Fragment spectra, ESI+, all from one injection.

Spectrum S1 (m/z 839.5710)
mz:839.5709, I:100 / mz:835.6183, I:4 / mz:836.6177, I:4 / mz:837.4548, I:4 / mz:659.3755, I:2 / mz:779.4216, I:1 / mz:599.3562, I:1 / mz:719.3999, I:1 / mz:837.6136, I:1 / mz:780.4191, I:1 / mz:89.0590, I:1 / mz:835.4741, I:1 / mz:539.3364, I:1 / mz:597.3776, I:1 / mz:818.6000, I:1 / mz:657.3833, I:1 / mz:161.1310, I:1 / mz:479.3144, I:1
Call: Tentative composition C41H84NaO15+. This ion alone may not settle the call. Retention time: 6.8 min.

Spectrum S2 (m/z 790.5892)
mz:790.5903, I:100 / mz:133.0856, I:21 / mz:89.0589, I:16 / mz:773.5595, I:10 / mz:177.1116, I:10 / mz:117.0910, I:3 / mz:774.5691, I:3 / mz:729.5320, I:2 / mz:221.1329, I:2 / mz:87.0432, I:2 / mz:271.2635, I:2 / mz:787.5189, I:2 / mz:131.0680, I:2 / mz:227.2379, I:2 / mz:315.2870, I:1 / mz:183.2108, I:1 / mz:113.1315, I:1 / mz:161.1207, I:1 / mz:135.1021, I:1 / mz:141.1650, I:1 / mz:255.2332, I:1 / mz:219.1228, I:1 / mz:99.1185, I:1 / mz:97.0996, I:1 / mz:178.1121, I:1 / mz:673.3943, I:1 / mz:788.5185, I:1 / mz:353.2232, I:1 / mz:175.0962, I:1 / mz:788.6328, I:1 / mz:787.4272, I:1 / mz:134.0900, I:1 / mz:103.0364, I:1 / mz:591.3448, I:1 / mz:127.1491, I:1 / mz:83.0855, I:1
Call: Likely formula C39H80O14 ([M+NH4]+, ion C39H84NO14+). Class: Organooxygen compounds. Retention time: 6.8 min.
Peaks:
m/z 87.0432 C4H7O2+
m/z 89.0589 C4H9O2+
m/z 113.1315 C8H17+
m/z 117.0910 C6H13O2+
m/z 133.0856 C6H13O3+
m/z 135.1021 C6H15O3+
m/z 175.0962 C8H15O4+
m/z 177.1116 C8H17O4+
m/z 183.2108 C13H27+
m/z 219.1228 C10H19O5+
m/z 729.5320 C37H77O13+ loss of C2H7NO
m/z 773.5595 C39H81O14+ loss of NH3
m/z 790.5903 C39H84NO14+ precursor
Candidates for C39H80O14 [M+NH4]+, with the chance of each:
CCCCCCCCCCCCCOCCOCCOCCOCCOCCOCCOCCOCCOCCOCCOCCOCCOCCO (37%)
CC(C)CCCCCCCCCCOCCOCCOCCOCCOCCOCCOCCOCCOCCOCCOCCOCCOCCO (6%)
something else (57%)

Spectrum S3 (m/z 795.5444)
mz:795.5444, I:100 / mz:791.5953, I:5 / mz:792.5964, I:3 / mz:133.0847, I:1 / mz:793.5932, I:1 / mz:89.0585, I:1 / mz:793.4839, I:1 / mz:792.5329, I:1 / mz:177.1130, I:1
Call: The ion is C39H80NaO14+. This ion alone may not settle the call. Retention time: 6.8 min.

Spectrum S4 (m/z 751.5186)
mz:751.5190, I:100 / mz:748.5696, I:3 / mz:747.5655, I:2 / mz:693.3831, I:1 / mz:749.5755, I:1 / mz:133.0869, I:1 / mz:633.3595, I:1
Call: The ion is C37H76NaO13+. This ion alone may not settle the call. Retention time: 6.8 min.

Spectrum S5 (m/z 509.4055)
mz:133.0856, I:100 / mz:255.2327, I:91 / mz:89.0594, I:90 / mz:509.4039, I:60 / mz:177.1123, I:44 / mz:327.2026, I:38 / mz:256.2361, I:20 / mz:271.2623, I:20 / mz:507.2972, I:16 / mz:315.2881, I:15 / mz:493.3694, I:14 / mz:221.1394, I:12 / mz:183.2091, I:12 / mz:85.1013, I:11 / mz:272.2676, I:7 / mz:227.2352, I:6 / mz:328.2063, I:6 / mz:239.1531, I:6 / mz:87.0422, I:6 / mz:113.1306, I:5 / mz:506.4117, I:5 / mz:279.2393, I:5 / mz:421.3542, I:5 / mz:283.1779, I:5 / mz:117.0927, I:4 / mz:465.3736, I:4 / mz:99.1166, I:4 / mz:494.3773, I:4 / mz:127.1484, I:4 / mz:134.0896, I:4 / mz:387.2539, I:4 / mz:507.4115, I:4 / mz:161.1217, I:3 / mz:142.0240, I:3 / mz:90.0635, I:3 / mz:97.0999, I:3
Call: Likely formula C27H56O8 ([M+H]+, ion C27H57O8+). A better scan would help confirm this. Retention time: 6.9 min.
Peaks:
m/z 85.1013 C6H13+
m/z 99.1166 C7H15+
m/z 271.2623 C17H35O2+
m/z 315.2881 C19H39O3+
m/z 509.4039 C27H57O8+ precursor
Candidates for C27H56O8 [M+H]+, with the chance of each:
CCCCCCCCCCCCCOCCOCCOCCOCCOCCOCCOCCO (22%)
CC(C)CCCCCCCCCCOCCOCCOCCOCCOCCOCCOCCO (9%)
something else (69%)

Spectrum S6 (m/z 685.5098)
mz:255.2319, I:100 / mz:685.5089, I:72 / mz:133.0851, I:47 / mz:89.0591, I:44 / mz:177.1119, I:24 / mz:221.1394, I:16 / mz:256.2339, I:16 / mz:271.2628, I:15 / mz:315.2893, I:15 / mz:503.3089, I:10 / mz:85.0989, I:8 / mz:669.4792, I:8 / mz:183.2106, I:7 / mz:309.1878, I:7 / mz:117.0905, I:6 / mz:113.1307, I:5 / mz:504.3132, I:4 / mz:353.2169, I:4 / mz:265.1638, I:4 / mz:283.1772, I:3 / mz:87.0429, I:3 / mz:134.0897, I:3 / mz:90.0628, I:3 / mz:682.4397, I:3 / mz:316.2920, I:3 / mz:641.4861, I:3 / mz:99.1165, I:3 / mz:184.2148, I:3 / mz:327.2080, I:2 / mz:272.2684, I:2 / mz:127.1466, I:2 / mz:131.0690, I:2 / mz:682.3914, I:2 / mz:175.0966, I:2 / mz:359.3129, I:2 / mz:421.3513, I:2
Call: Likely formula C35H72O12 ([M+H]+, ion C35H73O12+). Class: Organooxygen compounds. Retention time: 6.9 min.
Peaks:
m/z 89.0591 C4H9O2+
m/z 117.0905 C6H13O2+
m/z 133.0851 C6H13O3+
m/z 177.1119 C8H17O4+
m/z 183.2106 C13H27+
m/z 255.2319 C16H31O2+
m/z 271.2628 C17H35O2+
m/z 315.2893 C19H39O3+
m/z 685.5089 C35H73O12+ precursor
Candidates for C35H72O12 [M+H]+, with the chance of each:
CCCCCCCCCCCCCOCCOCCOCCOCCOCCOCCOCCOCCOCCOCCOCCO (32%)
something else (68%)

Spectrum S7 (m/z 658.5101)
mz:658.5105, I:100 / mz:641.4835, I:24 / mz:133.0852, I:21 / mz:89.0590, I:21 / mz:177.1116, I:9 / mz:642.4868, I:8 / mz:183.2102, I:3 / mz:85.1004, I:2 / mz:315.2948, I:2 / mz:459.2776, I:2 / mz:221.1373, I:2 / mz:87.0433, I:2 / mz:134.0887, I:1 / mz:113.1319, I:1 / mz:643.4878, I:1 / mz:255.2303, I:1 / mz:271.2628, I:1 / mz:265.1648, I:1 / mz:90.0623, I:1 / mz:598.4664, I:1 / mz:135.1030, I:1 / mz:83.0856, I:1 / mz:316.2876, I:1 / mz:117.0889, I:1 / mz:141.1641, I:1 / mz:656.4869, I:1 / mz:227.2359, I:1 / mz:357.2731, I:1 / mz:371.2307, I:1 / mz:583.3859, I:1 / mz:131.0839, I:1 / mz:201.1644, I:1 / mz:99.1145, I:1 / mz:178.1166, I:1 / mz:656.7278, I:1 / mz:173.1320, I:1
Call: Tentatively C13-Alcohol-10-ethoxylate, CCCCCCCCCCCCCOCCOCCOCCOCCOCCOCCOCCOCCOCCOCCO or a related isomer (C33H68O11, [M+NH4]+). Class: Organooxygen compounds. Retention time: 6.9 min.
Peaks:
m/z 85.1004 C6H13+
m/z 87.0433 C4H7O2+
m/z 89.0590 C4H9O2+
m/z 113.1319 C8H17+
m/z 133.0852 C6H13O3+
m/z 177.1116 C8H17O4+
m/z 183.2102 C13H27+
m/z 221.1373 C10H21O5+
m/z 459.2776 C20H43O11+
m/z 641.4835 C33H69O11+ loss of NH3
m/z 658.5105 C33H72NO11+ precursor
Candidates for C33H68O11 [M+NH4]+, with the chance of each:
C13-Alcohol-10-ethoxylate, CCCCCCCCCCCCCOCCOCCOCCOCCOCCOCCOCCOCCOCCOCCO (40%)
CC(C)CCCCCCCCCCOCCOCCOCCOCCOCCOCCOCCOCCOCCOCCO (7%)
something else (53%)

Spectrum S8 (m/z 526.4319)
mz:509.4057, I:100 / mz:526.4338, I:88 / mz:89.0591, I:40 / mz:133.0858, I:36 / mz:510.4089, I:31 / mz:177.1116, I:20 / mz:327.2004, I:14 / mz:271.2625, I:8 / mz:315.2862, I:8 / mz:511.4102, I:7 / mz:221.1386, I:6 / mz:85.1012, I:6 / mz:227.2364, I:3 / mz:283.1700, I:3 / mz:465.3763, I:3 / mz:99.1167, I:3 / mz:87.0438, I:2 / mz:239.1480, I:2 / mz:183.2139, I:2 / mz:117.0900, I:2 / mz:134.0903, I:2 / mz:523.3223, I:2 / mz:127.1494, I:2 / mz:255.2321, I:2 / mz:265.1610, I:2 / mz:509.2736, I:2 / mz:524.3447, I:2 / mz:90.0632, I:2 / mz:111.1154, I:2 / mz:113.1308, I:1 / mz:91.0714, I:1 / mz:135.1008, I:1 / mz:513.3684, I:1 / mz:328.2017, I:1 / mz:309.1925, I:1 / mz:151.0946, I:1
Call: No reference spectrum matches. Formula: undetermined. Fragments with one fitting formula: 133.0858 C6H13O3+, 89.0591 C4H9O2+, 85.1012 C6H13+. Retention time: 6.9 min.

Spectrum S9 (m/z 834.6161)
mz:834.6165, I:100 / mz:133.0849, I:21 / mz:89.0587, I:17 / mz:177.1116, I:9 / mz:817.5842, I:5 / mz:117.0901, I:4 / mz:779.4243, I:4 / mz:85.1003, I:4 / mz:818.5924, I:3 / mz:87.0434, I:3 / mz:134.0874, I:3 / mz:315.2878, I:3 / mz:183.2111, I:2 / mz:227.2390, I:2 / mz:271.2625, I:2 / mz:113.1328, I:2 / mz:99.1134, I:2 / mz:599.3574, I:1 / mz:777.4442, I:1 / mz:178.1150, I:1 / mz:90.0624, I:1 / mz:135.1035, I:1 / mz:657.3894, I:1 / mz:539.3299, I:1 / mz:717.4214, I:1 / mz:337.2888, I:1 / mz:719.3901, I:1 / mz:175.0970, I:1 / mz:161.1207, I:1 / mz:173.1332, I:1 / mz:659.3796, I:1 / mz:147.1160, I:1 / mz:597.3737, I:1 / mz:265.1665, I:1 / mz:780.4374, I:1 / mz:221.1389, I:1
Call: Tentatively CCCCCCCCCCCCCOCCOCCOCCOCCOCCOCCOCCOCCOCCOCCOCCOCCOCCOCCO or a related isomer (C41H84O15, [M+NH4]+). Class: Organooxygen compounds. Retention time: 6.8 min.
Peaks:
m/z 85.1003 C6H13+
m/z 87.0434 C4H7O2+
m/z 89.0587 C4H9O2+
m/z 113.1328 C8H17+
m/z 117.0901 C6H13O2+
m/z 133.0849 C6H13O3+
m/z 147.1160 C11H15+
m/z 177.1116 C8H17O4+
m/z 183.2111 C13H27+
m/z 271.2625 C17H35O2+
m/z 315.2878 C19H39O3+
m/z 337.2888 C25H37+
m/z 817.5842 C41H85O15+ loss of NH3
m/z 834.6165 C41H88NO15+ precursor
Candidates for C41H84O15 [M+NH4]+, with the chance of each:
CCCCCCCCCCCCCOCCOCCOCCOCCOCCOCCOCCOCCOCCOCCOCCOCCOCCOCCO (37%)
CC(C)CCCCCCCCCCOCCOCCOCCOCCOCCOCCOCCOCCOCCOCCOCCOCCOCCOCCO (5%)
something else (58%)

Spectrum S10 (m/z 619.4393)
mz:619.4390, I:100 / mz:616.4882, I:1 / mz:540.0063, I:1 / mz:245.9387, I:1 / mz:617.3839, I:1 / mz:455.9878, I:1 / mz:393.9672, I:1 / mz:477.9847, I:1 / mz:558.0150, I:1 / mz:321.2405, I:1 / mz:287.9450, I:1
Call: Tentative composition C31H64NaO10+. This ion alone may not settle the call. Retention time: 6.9 min.

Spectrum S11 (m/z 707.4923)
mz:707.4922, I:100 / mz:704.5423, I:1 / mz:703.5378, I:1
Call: Tentative composition C35H72NaO12+. This ion alone may not settle the call. Retention time: 6.8 min.

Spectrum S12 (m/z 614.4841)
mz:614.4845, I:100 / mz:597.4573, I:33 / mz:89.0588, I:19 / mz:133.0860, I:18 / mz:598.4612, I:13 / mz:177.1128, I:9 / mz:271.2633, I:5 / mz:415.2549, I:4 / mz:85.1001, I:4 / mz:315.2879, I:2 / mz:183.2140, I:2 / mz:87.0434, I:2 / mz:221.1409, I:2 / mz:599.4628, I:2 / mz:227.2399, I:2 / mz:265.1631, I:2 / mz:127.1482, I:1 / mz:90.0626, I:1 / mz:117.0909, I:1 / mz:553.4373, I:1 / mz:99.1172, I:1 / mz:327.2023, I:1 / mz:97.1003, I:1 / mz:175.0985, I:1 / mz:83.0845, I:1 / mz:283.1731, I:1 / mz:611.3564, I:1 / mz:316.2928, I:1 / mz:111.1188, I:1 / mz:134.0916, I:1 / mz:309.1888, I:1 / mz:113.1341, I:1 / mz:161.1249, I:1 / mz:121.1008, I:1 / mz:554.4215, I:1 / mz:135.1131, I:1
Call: Tentatively CCCCCCCCCCCCCOCCOCCOCCOCCOCCOCCOCCOCCOCCO or a related isomer (C31H64O10, [M+NH4]+). Class: Organooxygen compounds. Retention time: 6.9 min.
Peaks:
m/z 85.1001 C6H13+
m/z 87.0434 C4H7O2+
m/z 89.0588 C4H9O2+
m/z 127.1482 C9H19+
m/z 133.0860 C6H13O3+
m/z 265.1631 C12H25O6+
m/z 315.2879 C19H39O3+
m/z 597.4573 C31H65O10+ loss of NH3
m/z 614.4845 C31H68NO10+ precursor
Candidates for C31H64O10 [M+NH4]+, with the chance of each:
CCCCCCCCCCCCCOCCOCCOCCOCCOCCOCCOCCOCCOCCO (37%)
CC(C)CCCCCCCCCCOCCOCCOCCOCCOCCOCCOCCOCCOCCO (6%)
CCCCCCCCCCC(C)COCCOCCOCCOCCOCCOCCOCCOCCOCCO (4%)
something else (53%)

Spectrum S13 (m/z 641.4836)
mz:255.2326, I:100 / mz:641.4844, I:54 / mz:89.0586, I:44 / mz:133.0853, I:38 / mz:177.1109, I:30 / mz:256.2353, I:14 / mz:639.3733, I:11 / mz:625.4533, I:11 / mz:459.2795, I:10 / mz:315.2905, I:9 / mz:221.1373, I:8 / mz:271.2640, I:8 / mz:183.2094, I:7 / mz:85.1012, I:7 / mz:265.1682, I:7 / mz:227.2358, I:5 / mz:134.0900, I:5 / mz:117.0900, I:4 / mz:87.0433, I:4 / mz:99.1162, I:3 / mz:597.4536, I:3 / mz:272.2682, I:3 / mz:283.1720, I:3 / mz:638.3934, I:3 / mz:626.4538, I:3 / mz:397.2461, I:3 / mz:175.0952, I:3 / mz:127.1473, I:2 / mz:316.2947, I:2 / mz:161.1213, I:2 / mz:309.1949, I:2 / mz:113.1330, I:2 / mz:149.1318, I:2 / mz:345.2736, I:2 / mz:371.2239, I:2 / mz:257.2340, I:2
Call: Likely formula C33H68O11 ([M+H]+, ion C33H69O11+). Retention time: 6.9 min.

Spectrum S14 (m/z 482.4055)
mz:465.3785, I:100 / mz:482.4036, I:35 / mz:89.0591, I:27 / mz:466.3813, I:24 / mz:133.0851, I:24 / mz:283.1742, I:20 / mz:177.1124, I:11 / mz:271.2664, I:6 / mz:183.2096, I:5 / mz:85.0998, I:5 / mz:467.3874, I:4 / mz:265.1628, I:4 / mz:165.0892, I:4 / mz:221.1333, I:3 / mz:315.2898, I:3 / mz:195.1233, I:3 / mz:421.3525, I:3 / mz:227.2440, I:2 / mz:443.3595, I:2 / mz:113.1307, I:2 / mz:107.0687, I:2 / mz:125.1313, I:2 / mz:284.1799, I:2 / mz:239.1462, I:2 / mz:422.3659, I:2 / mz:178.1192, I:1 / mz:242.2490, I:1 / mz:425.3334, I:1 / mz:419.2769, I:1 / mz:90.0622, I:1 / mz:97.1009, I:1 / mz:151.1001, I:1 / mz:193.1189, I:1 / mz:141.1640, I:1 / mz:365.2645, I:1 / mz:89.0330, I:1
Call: Likely formula C25H52O7 ([M+NH4]+, ion C25H56NO7+). Class: Organooxygen compounds. Retention time: 7.0 min.
Peaks:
m/z 183.2096 C13H27+
m/z 283.1742 C12H27O7+
m/z 465.3785 C25H53O7+ loss of NH3
m/z 482.4036 C25H56NO7+ precursor
Candidates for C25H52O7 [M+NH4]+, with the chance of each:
CCCCCCCCCCCCCOCCOCCOCCOCCOCCOCCO (33%)
CC(C)CCCCCCCCCCOCCOCCOCCOCCOCCOCCO (15%)
something else (52%)

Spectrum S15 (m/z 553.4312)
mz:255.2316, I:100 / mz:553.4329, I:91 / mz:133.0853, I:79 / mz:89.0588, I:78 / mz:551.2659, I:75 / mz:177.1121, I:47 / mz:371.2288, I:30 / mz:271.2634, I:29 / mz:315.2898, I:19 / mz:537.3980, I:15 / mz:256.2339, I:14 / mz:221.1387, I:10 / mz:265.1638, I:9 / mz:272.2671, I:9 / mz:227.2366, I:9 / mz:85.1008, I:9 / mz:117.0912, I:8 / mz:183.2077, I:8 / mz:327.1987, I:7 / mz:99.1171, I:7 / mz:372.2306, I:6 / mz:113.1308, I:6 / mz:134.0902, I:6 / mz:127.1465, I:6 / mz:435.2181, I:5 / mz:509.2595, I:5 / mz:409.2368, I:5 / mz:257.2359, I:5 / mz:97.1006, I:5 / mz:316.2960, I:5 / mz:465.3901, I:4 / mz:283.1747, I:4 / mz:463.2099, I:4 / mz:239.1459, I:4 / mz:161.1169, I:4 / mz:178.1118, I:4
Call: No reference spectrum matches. Formula: undetermined. Fragments with one fitting formula: 133.0853 C6H13O3+, 85.1008 C6H13+. Retention time: 6.9 min.

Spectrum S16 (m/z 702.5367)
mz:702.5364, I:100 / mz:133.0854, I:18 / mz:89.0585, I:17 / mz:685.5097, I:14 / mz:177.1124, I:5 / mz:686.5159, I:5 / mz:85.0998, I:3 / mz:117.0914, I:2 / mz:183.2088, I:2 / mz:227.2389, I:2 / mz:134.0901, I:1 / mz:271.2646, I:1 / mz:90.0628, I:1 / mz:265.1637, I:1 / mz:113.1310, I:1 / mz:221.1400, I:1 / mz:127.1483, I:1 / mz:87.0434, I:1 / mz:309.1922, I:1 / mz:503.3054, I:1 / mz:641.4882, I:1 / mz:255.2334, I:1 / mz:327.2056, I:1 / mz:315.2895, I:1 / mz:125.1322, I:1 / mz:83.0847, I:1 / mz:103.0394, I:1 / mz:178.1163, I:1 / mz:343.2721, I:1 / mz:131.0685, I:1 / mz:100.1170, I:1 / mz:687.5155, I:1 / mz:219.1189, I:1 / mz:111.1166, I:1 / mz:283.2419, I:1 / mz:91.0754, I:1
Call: Tentative composition C35H76NO12+. A better scan would help confirm this. Retention time: 6.9 min.
Peaks:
m/z 83.0847 C6H11+
m/z 87.0434 C4H7O2+
m/z 89.0585 C4H9O2+
m/z 103.0394 C4H7O3+
m/z 117.0914 C6H13O2+
m/z 125.1322 C9H17+
m/z 127.1483 C9H19+
m/z 133.0854 C6H13O3+
m/z 177.1124 C8H17O4+
m/z 265.1637 C12H25O6+
m/z 503.3054 C22H47O12+
m/z 685.5097 C35H73O12+ loss of NH3
m/z 702.5364 C35H76NO12+ precursor
Candidates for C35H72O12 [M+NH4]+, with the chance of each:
CCCCCCCCCCCCCOCCOCCOCCOCCOCCOCCOCCOCCOCCOCCOCCO (13%)
something else (87%)

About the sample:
Organism or sample type: Homo sapiens
MS platform: maXis impact HD
Preparation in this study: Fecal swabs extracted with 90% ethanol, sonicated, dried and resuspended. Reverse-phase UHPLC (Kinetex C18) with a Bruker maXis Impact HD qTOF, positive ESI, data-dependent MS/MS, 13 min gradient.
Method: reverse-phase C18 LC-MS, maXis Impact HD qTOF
Extract: 90% ethanol-water
Material: stool (fecal swab)
Data set: American Gut Phase 1 - Metabolomics
